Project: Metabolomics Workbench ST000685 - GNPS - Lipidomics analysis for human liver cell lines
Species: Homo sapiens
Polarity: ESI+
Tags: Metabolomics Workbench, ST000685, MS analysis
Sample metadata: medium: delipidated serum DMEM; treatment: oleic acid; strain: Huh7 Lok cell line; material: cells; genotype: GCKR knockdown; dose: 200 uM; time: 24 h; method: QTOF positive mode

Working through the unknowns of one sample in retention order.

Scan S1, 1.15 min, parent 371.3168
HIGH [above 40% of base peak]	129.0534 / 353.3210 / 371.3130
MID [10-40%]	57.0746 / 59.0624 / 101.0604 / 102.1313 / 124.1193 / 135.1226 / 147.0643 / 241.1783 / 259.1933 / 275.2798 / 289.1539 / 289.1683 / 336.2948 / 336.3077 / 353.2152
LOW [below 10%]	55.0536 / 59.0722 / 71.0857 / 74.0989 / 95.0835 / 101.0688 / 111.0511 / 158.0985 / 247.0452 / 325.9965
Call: The ion is C22H43O4+.

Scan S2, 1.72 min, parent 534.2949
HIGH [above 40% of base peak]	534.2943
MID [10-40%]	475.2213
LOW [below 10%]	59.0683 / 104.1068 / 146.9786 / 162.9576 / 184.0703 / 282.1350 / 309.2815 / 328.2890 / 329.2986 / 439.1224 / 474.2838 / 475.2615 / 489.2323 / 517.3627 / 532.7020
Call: Ion C24H50KNO7P+, likely [M+K]+ of C24H50NO7P; structure open. Likely class: Glycerophospholipids.
Fragment ions: 104.1068 C5H14NO+ | 475.2213 C21H41KO7P+ | 534.2943 C24H50KNO7P+ precursor

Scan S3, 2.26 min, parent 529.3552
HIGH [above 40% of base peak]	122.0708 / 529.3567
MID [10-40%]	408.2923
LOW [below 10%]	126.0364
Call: Ion C30H49N4O2S+, likely [M]+ of C30H49N4O2S; structure open. Likely class: Diazines.
Candidates for C30H49N4O2S [M]+, with the chance of each: CCCCCCCCC=CCCCCCCCC(=O)OCCc1sc[n+](Cc2cnc(C)nc2N)c1C (in silico): 0.14 | none of these: 0.86
Fragment ions: 122.0708 C6H8N3+ | 126.0364 C6H8NS+ | 408.2923 C24H42NO2S+ | 529.3567 C30H49N4O2S+ precursor

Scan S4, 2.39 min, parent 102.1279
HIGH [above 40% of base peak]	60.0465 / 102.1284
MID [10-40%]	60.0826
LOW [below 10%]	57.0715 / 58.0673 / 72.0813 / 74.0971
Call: Tentative composition C6H16N+.

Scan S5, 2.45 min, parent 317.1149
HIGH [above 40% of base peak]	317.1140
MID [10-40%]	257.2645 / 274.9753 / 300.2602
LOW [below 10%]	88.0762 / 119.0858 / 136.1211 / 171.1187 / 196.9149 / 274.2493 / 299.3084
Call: Low-mass fragments fit 119.0858 C9H11+, 88.0762 C4H10NO+. No formula scored well. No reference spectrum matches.

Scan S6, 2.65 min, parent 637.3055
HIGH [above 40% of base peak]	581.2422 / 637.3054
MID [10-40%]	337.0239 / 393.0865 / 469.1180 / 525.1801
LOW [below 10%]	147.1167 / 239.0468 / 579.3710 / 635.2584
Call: Tentative composition C33H51O8P2+. Another ion of the same compound would help confirm this.
Fragment ions: 393.0865 C15H23O8P2+ | 469.1180 C21H27O8P2+ | 525.1801 C25H35O8P2+ | 581.2422 C29H43O8P2+ | 637.3054 C33H51O8P2+ precursor

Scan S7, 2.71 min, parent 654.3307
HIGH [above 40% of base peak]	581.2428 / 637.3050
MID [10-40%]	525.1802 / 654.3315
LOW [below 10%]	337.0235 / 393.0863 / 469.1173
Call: Tentatively CC(C)(C)c1ccc(OP2(=O)OCC3(CO2)COP(=O)(Oc2ccc(C(C)(C)C)cc2C(C)(C)C)OC3)c(C(C)(C)C)c1 (C33H50O8P2, [M+NH4]+).
Candidates for C33H50O8P2 [M+NH4]+, with the chance of each: CC(C)(C)c1ccc(OP2(=O)OCC3(CO2)COP(=O)(Oc2ccc(C(C)(C)C)cc2C(C)(C)C)OC3)c(C(C)(C)C)c1: 0.63 | none of these: 0.37
Fragment ions: 525.1802 C25H35O8P2+ | 581.2428 C29H43O8P2+ | 637.3050 C33H51O8P2+ | 654.3315 C33H54NO8P2+ precursor

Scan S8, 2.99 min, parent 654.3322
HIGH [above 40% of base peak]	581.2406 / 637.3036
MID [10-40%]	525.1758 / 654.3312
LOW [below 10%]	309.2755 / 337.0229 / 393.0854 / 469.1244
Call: Tentatively CC(C)(C)c1ccc(OP2(=O)OCC3(CO2)COP(=O)(Oc2ccc(C(C)(C)C)cc2C(C)(C)C)OC3)c(C(C)(C)C)c1 (C33H50O8P2, [M+NH4]+).
Candidates for C33H50O8P2 [M+NH4]+, with the chance of each: CC(C)(C)c1ccc(OP2(=O)OCC3(CO2)COP(=O)(Oc2ccc(C(C)(C)C)cc2C(C)(C)C)OC3)c(C(C)(C)C)c1: 0.63 | none of these: 0.37
Fragment ions: 525.1758 C25H35O8P2+ | 581.2406 C29H43O8P2+ | 637.3036 C33H51O8P2+ | 654.3312 C33H54NO8P2+ precursor

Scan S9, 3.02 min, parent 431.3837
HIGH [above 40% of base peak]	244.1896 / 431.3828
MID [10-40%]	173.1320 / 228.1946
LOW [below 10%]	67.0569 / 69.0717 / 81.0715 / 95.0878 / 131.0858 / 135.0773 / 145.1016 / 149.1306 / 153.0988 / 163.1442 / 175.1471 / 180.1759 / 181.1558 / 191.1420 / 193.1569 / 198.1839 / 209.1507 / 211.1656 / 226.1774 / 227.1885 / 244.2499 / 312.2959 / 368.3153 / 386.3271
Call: Low-mass fragments fit 173.1320 C13H17+, 145.1016 C11H13+, 131.0858 C10H11+. Formula candidates: C24H51N2O4+ (score 0.16, explains 64%). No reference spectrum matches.

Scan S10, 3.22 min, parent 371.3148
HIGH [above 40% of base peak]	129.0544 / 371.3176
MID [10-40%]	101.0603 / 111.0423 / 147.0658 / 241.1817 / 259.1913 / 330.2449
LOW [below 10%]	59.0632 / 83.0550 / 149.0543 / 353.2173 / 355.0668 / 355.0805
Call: Tentatively Di(2-ethylhexyl) adipate, CCCCC(CC)COC(=O)CCCCC(=O)OCC(CC)CCCC (C22H42O4, [M+H]+). Likely class: Fatty Acyls. A better scan would help confirm this.
Candidates for C22H42O4 [M+H]+, with the chance of each: Di(2-ethylhexyl) adipate, CCCCC(CC)COC(=O)CCCCC(=O)OCC(CC)CCCC: 0.63 | Dioctyl adipate, CCCCCCCCOC(=O)CCCCC(=O)OCCCCCCCC: 0.08 | none of these: 0.29
Fragment ions: 101.0603 C5H9O2+ | 129.0544 C6H9O3+ | 147.0658 C6H11O4+ | 259.1913 C14H27O4+ | 371.3176 C22H43O4+ precursor

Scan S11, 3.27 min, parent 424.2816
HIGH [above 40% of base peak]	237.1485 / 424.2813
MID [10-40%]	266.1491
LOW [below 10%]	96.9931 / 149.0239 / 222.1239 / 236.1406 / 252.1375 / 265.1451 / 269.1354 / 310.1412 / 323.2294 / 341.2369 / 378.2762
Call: Formula candidates: C20H43NO6P+ (score 0.27, explains 87%). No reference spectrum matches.

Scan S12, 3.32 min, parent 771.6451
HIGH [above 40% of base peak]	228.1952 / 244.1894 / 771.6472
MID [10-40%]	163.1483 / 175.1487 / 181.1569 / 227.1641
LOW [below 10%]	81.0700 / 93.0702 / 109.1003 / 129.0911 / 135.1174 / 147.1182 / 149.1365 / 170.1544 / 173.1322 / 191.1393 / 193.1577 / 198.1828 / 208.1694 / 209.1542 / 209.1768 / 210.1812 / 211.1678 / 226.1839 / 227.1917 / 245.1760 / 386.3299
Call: Low-mass fragments fit 173.1322 C13H17+, 170.1544 C10H20NO+, 163.1483 C12H19+, 135.1174 C10H15+, 81.0700 C6H9+. No formula scored well. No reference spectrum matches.

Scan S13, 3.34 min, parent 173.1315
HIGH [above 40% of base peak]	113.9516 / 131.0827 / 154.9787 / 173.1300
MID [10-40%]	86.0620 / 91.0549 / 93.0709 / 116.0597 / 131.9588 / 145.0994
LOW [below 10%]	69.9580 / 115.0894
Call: The ion is C13H17+. May be an in-source fragment.

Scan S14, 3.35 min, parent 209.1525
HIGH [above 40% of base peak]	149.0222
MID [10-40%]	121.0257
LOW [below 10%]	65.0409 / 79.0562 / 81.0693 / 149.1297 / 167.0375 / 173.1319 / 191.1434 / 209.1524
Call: Tentative composition C13H21O2+. Another ion of the same compound would help confirm this. Much of the strong signal is not assigned to this ion.

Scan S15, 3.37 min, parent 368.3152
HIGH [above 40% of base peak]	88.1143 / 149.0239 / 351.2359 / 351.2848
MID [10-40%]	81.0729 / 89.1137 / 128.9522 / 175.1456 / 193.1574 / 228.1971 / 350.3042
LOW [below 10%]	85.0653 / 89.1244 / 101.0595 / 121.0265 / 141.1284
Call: Tentative composition C22H42NO3+.

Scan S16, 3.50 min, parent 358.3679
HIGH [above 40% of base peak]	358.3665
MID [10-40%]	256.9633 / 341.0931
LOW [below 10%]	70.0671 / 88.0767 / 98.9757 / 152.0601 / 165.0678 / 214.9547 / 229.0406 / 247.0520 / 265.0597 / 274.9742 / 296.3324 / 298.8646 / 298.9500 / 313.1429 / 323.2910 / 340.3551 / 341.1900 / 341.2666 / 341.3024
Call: Tentative composition C22H48NO2+.

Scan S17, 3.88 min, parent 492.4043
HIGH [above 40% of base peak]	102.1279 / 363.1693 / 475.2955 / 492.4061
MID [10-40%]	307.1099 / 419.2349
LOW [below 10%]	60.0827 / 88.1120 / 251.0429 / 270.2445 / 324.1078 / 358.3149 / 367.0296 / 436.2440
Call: Tentative composition C30H54NO4+. The call may need more than this one scan.

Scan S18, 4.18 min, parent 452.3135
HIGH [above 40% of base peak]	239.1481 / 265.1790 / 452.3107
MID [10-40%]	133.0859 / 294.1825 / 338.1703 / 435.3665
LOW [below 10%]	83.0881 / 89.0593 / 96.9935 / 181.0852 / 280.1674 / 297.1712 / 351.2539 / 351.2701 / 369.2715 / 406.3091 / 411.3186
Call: Neutral losses: CH2O2 to 406.3091. Low-mass fragments fit 89.0593 C4H9O2+. Formula candidates: C22H47NO6P+ (score 0.32, explains 75%). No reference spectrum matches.

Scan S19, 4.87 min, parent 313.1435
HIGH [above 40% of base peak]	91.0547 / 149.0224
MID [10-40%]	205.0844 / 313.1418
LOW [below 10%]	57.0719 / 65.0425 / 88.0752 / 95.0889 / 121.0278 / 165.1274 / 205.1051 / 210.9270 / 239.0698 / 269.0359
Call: [M+H]+ of C19H20O4; a weak lead is Benzyl butyl phthalate, CCCCOC(=O)c1ccccc1C(=O)OCc1ccccc1 or something close to it. Likely class: Benzene and substituted derivatives.
Candidates for C19H20O4 [M+H]+, with the chance of each: Benzyl butyl phthalate, CCCCOC(=O)c1ccccc1C(=O)OCc1ccccc1: 0.51 | none of these: 0.49
Fragment ions: 91.0547 C7H7+ | 149.0224 C8H5O3+ | 205.0844 C12H13O3+ | 239.0698 C15H11O3+ | 313.1418 C19H21O4+ precursor
